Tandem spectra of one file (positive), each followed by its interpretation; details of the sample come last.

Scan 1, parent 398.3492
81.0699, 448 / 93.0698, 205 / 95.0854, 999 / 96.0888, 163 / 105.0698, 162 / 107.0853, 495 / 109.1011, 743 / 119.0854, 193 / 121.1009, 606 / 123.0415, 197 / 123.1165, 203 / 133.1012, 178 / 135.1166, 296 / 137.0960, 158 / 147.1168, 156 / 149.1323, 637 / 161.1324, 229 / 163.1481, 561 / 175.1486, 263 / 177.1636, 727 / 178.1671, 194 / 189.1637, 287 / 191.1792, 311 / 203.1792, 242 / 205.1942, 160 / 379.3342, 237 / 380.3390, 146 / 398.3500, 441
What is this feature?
Neutral losses: H2O to 380.3390. By mass alone: 163.1481 C12H19+, 161.1324 C12H17+, 149.1323 C11H17+, 147.1168 C11H15+, 137.0960 C9H13O+, 135.1166 C10H15+, 133.1012 C10H13+, 123.1165 C9H15+, 121.1009 C9H13+, 119.0854 C9H11+, 109.1011 C8H13+, 107.0853 C8H11+, 105.0698 C8H9+, 95.0854 C7H11+, 93.0698 C7H9+, 81.0699 C6H9+. No formula scored well. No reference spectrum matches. RT 7.6 min.

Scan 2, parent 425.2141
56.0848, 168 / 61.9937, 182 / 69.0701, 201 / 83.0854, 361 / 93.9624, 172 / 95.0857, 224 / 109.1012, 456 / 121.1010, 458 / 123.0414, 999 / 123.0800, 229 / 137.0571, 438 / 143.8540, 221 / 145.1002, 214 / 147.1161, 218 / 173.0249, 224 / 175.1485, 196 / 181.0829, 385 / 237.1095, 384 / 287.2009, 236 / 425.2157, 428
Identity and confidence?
Ion formula probably C20H34NaO8+. This spectrum alone may not be enough to confirm it. Confidence 0.57. RT 7.8 min.
Fragment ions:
  69.0701 C5H9+
  83.0854 C6H11+
  95.0857 C7H11+
  109.1012 C8H13+
  121.1010 C9H13+
  123.0414 C5H8NaO2+
  123.0800 C8H11O+
  137.0571 C6H10NaO2+
  145.1002 C11H13+
  147.1161 C11H15+
  175.1485 C13H19+
  181.0829 C8H14NaO3+
  237.1095 C11H18NaO4+
  287.2009 C19H27O2+
  425.2157 C20H34NaO8+ (precursor)

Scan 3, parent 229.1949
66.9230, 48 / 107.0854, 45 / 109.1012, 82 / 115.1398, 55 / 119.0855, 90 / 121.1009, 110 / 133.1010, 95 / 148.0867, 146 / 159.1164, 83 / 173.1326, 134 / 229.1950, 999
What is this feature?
Ion formula C17H25+; adduct and structure open. Confidence 0.99. RT 7.9 min.
Fragment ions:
  107.0854 C8H11+
  109.1012 C8H13+
  119.0855 C9H11+
  121.1009 C9H13+
  133.1010 C10H13+ (loss of C7H12)
  159.1164 C12H15+ (loss of C5H10)
  173.1326 C13H17+ (loss of C4H8)
  229.1950 C17H25+ (precursor)

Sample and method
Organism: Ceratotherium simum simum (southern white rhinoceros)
Mass spectrometer: Q Exactive
Method: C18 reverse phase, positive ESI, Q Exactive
Health: healthy
Material: feces
Sex: female
Extract: methanol-water (1:1)
Title: SD Zoo - Rhino fecal samples 2019
Tags: Rhino, fecal
Repository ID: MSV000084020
